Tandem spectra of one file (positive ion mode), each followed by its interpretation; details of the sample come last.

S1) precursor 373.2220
(317.232, 6)(C17H33O5+ loss of C2O2) (227.164, 7)(C13H23O3+) (212.173, 14) (211.169, 66)(C13H23O2+) (211.132, 8) (194.162, 9) (193.159, 65)(C13H21O+) (176.151, 7) (175.148, 46)(C13H19+) (151.148, 10)(C11H19+) (151.112, 11)(C10H15O+) (149.133, 8)(C11H17+) (146.868, 6) (137.096, 16)(C9H13O+) (136.120, 10) (135.117, 100)(C10H15+) (133.101, 25)(C10H13+) (123.117, 9)(C9H15+) (123.081, 15)(C8H11O+) (121.101, 13)(C9H13+) (119.086, 30)(C9H11+) (109.101, 74)(C8H13+) (107.086, 13)(C8H11+) (99.044, 7)(C5H7O2+) (95.086, 14)(C7H11+) (83.050, 12)(C5H7O+) (81.071, 7)(C6H9+) (74.097, 12)
Interpretation: C19H33O7+; most likely C19H32O7 as [M+H]+. No structure assigned. Likely class: Fatty Acyls. (p = 0.96). RT = 180 s.
Chance of each structure for C19H32O7 [M+H]+: CC1=CC(=O)CC(C)(C)C1CCC(C)OC1OC(CO)C(O)C(O)C1O 0.12; not listed 0.88

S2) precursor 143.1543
(143.154, 11)(precursor) (122.019, 9) (121.966, 22) (120.024, 24) (115.119, 7) (114.115, 100) (113.108, 2) (103.956, 5) (102.971, 8) (102.013, 4) (101.116, 3) (100.112, 52)(C6H14N+ loss of C2H5N) (99.044, 3) (98.097, 4)(C6H12N+ loss of C2H7N) (97.008, 4) (88.024, 5) (86.097, 3) (85.077, 11)(C4H9N2+ loss of C4H10) (84.960, 41) (81.070, 2) (79.018, 15) (72.081, 17)(C4H10N+ loss of C4H9N) (71.050, 3) (70.013, 3) (62.930, 3) (58.066, 2) (56.966, 2) (55.055, 2)
Interpretation: C8H19N2+; most likely C8H18N2 as [M+H]+. No structure assigned. (p = 0.83). RT = 175 s

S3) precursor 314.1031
(314.103, 30)(precursor) (295.081, 9) (270.206, 9) (245.047, 22) (215.143, 7) (180.869, 7) (178.122, 9) (153.078, 8) (152.042, 24) (151.039, 100)(C8H7O3+) (149.060, 14)(C9H9O2+) (91.888, 11) (75.946, 5) (74.097, 11)(C4H12N+) (72.895, 7) (70.889, 5) (66.097, 5) (50.978, 5)
Interpretation: C12H21NNaO5S+; most likely C12H21NO5S as [M+Na]+. No structure assigned. Likely class: Carboxylic acids and derivatives. A better scan would help confirm this. (p = 0.89). RT = 169 s

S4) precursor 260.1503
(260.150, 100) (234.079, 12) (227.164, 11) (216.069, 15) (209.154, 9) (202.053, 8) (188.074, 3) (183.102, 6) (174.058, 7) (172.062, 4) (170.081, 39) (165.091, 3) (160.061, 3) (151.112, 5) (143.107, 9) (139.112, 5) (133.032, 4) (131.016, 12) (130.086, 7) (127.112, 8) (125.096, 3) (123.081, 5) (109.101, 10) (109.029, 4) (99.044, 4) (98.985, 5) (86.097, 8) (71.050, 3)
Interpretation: Low-mass fragments fit 170.081 C8H12NO3+, 151.112 C10H15O+, 143.107 C8H15O2+, 139.112 C9H15O+, 130.086 C6H12NO2+, 127.112 C8H15O+, 125.096 C8H13O+, 123.081 C8H11O+, 109.101 C8H13+, 99.044 C5H7O2+, 86.097 C5H12N+, 71.050 C4H7O+. Often a marker: 86.097 (leucine or isoleucine immonium); isomers are possible. RT = 170 s

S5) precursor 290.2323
(290.232, 11)(precursor) (274.110, 23) (228.167, 15) (228.105, 10) (227.164, 100)(C13H23O3+ loss of C2H9NO) (210.157, 9) (209.153, 49)(C13H21O2+ loss of C2H11NO2) (203.073, 46) (191.143, 13)(C13H19O+ loss of C2H13NO3) (171.101, 37) (169.122, 10) (153.091, 22)(C9H13O2+) (151.112, 23)(C10H15O+) (149.132, 7)(C11H17+) (135.080, 32)(C9H11O+) (132.011, 13) (127.112, 59)(C8H15O+) (127.075, 7)(C7H11O2+) (125.096, 7)(C8H13O+) (123.081, 11)(C8H11O+) (122.027, 94) (109.101, 55)(C8H13+) (107.086, 22)(C8H11+) (99.081, 29)(C6H11O+) (99.044, 20)(C5H7O2+) (93.070, 10)(C7H9+) (76.022, 9) (71.086, 15)(C5H11+)
Interpretation: C15H32NO4+; most likely C15H28O4 as [M+NH4]+. No structure assigned. (p = 0.83). RT = 169 s

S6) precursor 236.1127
(223.851, 4) (222.875, 4) (220.235, 4) (217.989, 5) (217.133, 5) (203.995, 4) (197.021, 3) (182.974, 4) (172.952, 6) (160.069, 12) (159.065, 100)(C7H11O4+ loss of C2H7NO2) (154.942, 5) (150.984, 8) (123.027, 3) (117.055, 4)(C5H9O3+) (113.964, 7) (105.034, 3) (101.060, 10)(C5H9O2+) (72.034, 3) (62.982, 4) (57.034, 8)(C3H5O+)
Interpretation: [M+NH4]+ of C9H14O6; a weak lead is triacetin, CC(=O)OCC(COC(C)=O)OC(C)=O or something close to it. (p = 0.55). RT = 174 s.
Chance of each structure for C9H14O6 [M+NH4]+: triacetin, CC(=O)OCC(COC(C)=O)OC(C)=O 0.33; not listed 0.67

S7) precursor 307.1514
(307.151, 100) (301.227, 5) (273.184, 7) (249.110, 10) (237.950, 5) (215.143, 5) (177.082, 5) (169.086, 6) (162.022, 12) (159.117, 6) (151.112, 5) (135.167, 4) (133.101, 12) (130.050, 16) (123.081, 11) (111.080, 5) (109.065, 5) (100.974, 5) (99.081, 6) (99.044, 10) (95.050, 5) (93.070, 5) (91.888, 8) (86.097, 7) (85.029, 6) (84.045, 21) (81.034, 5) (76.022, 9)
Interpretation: Low-mass fragments fit 151.112 C10H15O+, 133.101 C10H13+, 130.050 C5H8NO3+, 123.081 C8H11O+, 111.080 C7H11O+, 109.065 C7H9O+, 99.081 C6H11O+, 99.044 C5H7O2+, 95.050 C6H7O+, 93.070 C7H9+, 86.097 C5H12N+, 85.029 C4H5O2+, 84.045 C4H6NO+, 81.034 C5H5O+. Often a marker: 86.097 (leucine or isoleucine immonium), 84.045 (glutamate or glutamine fragment); isomers are possible. RT = 168 s

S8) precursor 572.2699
(406.193, 2) (405.190, 10)(C22H29O7+) (387.179, 4) (355.154, 10) (323.128, 3) (237.112, 4)(C13H17O4+) (233.117, 5)(C14H17O3+) (219.102, 3) (201.091, 3) (194.090, 2) (193.086, 22)(C11H13O3+) (187.075, 4) (181.086, 8)(C10H13O3+) (179.070, 3) (177.091, 3) (168.074, 8) (167.070, 100)(C9H11O3+) (163.075, 18)(C10H11O2+) (161.060, 6)(C10H9O2+) (151.075, 3) (137.060, 2) (131.049, 4) (107.050, 3) (86.097, 4) (70.066, 3)
Interpretation: [M+NH4]+ of C27H38O12; a weak lead is Ssioriside, COc1cc(CC(CO)C(COC2OCC(O)C(O)C2O)Cc2cc(OC)c(O)c(OC)c2)cc(OC)c1O or something close to it. Likely class: Lignan glycosides. (p = 0.69). RT = 174 s.
Chance of each structure for C27H38O12 [M+NH4]+: Ssioriside, COc1cc(CC(CO)C(COC2OCC(O)C(O)C2O)Cc2cc(OC)c(O)c(OC)c2)cc(OC)c1O 0.69; not listed 0.31

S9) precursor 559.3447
(535.964, 4) (519.815, 4) (483.386, 5) (428.250, 5) (410.239, 11) (315.166, 14) (297.156, 22) (287.171, 6) (269.161, 14) (245.185, 7) (228.134, 12)(C10H18N3O3+) (222.043, 5) (199.180, 6)(C11H23N2O+) (197.081, 6)(C10H13O4+) (187.144, 4)(C9H19N2O2+) (173.128, 10)(C8H17N2O2+) (171.113, 12)(C8H15N2O2+) (137.060, 4)(C8H9O2+) (129.102, 14)(C6H13N2O+) (120.081, 12)(C8H10N+) (110.072, 5)(C5H8N3+) (87.100, 11) (86.097, 100)(C5H12N+) (84.081, 8)(C5H10N+) (84.045, 7)(C4H6NO+) (72.081, 8)(C4H10N+) (70.066, 27)(C4H8N+) (69.071, 5)(C5H9+)
Interpretation: C25H47N6O8+; most likely C25H46N6O8 as [M+H]+. No structure assigned. (p = 0.87). RT = 170 s

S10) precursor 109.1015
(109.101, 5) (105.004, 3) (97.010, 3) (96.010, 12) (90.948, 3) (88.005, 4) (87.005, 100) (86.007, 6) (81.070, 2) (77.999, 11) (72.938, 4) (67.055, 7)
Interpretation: Ion formula C8H13+; adduct and structure open. A better scan would help confirm this. Much of the strong signal is not assigned to this ion. RT = 169 s

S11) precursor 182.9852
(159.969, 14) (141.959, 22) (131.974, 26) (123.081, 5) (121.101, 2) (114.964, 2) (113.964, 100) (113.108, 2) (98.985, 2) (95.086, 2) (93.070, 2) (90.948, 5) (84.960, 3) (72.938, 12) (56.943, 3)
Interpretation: Reads as inorganic or metal-containing ion. (p = 0.80). RT = 178 s

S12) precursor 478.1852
(403.152, 13) (349.143, 7)(C14H25N2O6S+) (332.135, 19) (331.132, 100) (313.121, 27)(C14H21N2O4S+) (285.126, 9)(C13H21N2O3S+) (246.116, 16) (233.059, 15) (229.109, 6) (228.105, 43)(C11H18NO2S+) (210.095, 18)(C11H16NOS+) (203.073, 24) (189.033, 9)(C6H9N2O3S+) (179.048, 48)(C5H11N2O3S+) (171.102, 11)(C9H15O3+) (162.022, 53)(C5H8NO3S+) (153.091, 30)(C9H13O2+) (144.011, 14)(C5H6NO2S+) (135.080, 23)(C9H11O+) (130.050, 19)(C5H8NO3+) (116.017, 13)(C4H6NOS+) (107.086, 18)(C8H11+) (99.081, 18)(C6H11O+) (99.044, 7)(C5H7O2+) (93.070, 6)(C7H9+) (84.045, 10)(C4H6NO+) (76.022, 60)(C2H6NS+) (71.086, 12)(C5H11+)
Interpretation: C19H32N3O9S+; most likely C19H31N3O9S as [M+H]+. No structure assigned. Likely class: Carboxylic acids and derivatives. (p = 0.98). RT = 175 s.
Chance of each structure for C19H31N3O9S [M+H]+: CCCCCC(=O)C(CC(=O)O)SCC(NC(=O)CCC(N)C(=O)O)C(=O)NCC(=O)O (in silico) 0.05; NC(CCC(=O)NC(CSC1CC(=O)OC1CCCCCO)C(=O)NCC(=O)O)C(=O)O (in silico) 0.04; CCCCCC(=O)CC(SCC(NC(=O)CCC(N)C(=O)O)C(=O)NCC(=O)O)C(=O)O (in silico) 0.03; not listed 0.88

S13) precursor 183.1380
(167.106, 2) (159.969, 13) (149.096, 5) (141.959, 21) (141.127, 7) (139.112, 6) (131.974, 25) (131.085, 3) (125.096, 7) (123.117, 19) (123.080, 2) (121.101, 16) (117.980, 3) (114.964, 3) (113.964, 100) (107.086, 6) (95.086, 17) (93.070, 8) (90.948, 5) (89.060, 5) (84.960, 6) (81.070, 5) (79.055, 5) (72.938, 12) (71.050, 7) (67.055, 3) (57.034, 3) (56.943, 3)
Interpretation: C11H19O2+; most likely C11H18O2 as [M+H]+. No structure assigned. Much of the strong signal is not assigned to this ion. RT = 172 s

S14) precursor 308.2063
(305.317, 48) (242.990, 48) (235.021, 47) (141.091, 73)(C8H13O2+) (125.096, 83)(C8H13O+) (113.096, 97)(C7H13O+) (109.102, 42)(C8H13+) (107.086, 52)(C8H11+) (99.044, 59)(C5H7O2+) (96.089, 39) (95.086, 100)(C7H11+) (89.024, 73)(C3H5O3+) (86.058, 43) (79.055, 53)(C6H7+) (76.022, 51) (74.097, 52) (56.050, 31)
Interpretation: Tentative composition C14H30NO6+. A better scan would help confirm this. (p = 0.90). RT = 177 s

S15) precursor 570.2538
(286.992, 2) (250.115, 8) (249.112, 46)(C14H17O4+) (220.105, 16) (219.101, 100)(C13H15O3+) (201.091, 5)(C13H13O2+) (193.086, 5)(C11H13O3+) (191.106, 3) (189.091, 18)(C12H13O2+) (187.075, 3) (181.085, 2) (181.049, 19)(C9H9O4+) (177.091, 3) (174.067, 2) (167.070, 4)(C9H11O3+) (163.075, 6)(C10H11O2+) (159.080, 5)(C11H11O+) (157.065, 3) (137.060, 3) (131.086, 2) (129.102, 3) (120.081, 3) (110.071, 3) (86.097, 8) (84.081, 3) (84.045, 3) (72.081, 6) (70.066, 9)
Interpretation: [M+NH4]+ of C27H36O12; a weak lead is 5'-Methoxyisolariciresinol 3alpha-O-beta-glucopyranoside, COc1cc2c(cc1O)C(c1cc(OC)c(O)c(OC)c1)C(COC1OC(CO)C(O)C(O)C1O)C(CO)C2 or something close to it. (p = 0.52). RT = 168 s

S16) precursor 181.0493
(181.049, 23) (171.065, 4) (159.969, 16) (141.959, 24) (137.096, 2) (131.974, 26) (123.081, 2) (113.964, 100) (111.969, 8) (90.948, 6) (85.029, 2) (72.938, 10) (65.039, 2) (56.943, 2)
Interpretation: Ion formula C9H9O4+; adduct and structure open. Much of the strong signal is not assigned to this ion. RT = 168 s

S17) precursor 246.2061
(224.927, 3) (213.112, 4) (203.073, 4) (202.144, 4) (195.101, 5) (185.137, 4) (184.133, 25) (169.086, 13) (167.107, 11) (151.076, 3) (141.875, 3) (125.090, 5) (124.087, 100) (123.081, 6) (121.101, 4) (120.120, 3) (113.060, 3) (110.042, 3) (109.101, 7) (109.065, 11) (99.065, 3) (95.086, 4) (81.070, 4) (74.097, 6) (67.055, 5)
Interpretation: Tentative composition C13H28NO3+. A better scan would help confirm this. RT = 173 s

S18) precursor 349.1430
(332.135, 19) (331.132, 100)(C14H23N2O5S+ loss of H2O) (314.125, 9) (313.121, 44)(C14H21N2O4S+ loss of 2 H2O) (285.127, 19)(C13H21N2O3S+ loss of CH2O2 + H2O) (228.105, 28)(C11H18NO2S+) (210.095, 27)(C11H16NOS+) (207.066, 21)(C11H11O4+) (203.073, 38)(C9H15O3S+) (189.033, 15) (179.048, 63)(C5H11N2O3S+) (171.102, 26)(C9H15O3+) (162.022, 63)(C5H8NO3S+) (153.091, 43)(C9H13O2+) (151.039, 27)(C8H7O3+) (145.061, 9)(C5H9N2O3+) (144.012, 22)(C5H6NO2S+) (135.081, 40)(C9H11O+) (133.043, 11)(C4H9N2OS+) (130.050, 23)(C5H8NO3+) (116.017, 17)(C4H6NOS+) (111.081, 8)(C7H11O+) (107.086, 35)(C8H11+) (99.081, 26)(C6H11O+) (99.045, 10)(C5H7O2+) (93.070, 11)(C7H9+) (76.022, 73)(C2H6NS+) (71.086, 21)(C5H11+)
Interpretation: C14H25N2O6S+; most likely C14H24N2O6S as [M+H]+. No structure assigned. Likely class: Carboxylic acids and derivatives. (p = 0.89). RT = 168 s.
Chance of each structure for C14H24N2O6S [M+H]+: CCCCCC(=O)C(CC(=O)O)SCC(N)C(=O)NCC(=O)O (in silico) 0.10; not listed 0.90

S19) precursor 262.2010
(239.971, 19) (234.079, 13) (228.168, 14) (227.164, 51)(C13H23O3+ loss of H2O + NH3) (218.154, 40) (210.157, 15) (209.153, 100)(C13H21O2+ loss of 2 H2O + NH3) (191.143, 15)(C13H19O+ loss of H9NO3) (188.074, 8) (174.058, 8) (164.930, 28) (164.920, 13) (153.091, 17) (151.112, 20)(C10H15O+) (133.101, 15)(C10H13+) (131.016, 8) (127.112, 8)(C8H15O+) (125.096, 23)(C8H13O+) (123.081, 22)(C8H11O+) (109.101, 16)(C8H13+) (107.086, 9)(C8H11+) (105.034, 23)(C7H5O+) (99.081, 9)(C6H11O+) (99.044, 20)(C5H7O2+) (95.086, 11)(C7H11+) (93.070, 10)(C7H9+) (85.065, 28)(C5H9O+) (55.935, 8)
Interpretation: C13H28NO4+; most likely C13H24O4 as [M+NH4]+. No structure assigned. (p = 0.89). RT = 173 s

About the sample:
Organism: Homo sapiens
Instrument: Q Exactive
Study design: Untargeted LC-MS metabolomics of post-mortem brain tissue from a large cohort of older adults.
Sample metadata: material: brain tissue
Data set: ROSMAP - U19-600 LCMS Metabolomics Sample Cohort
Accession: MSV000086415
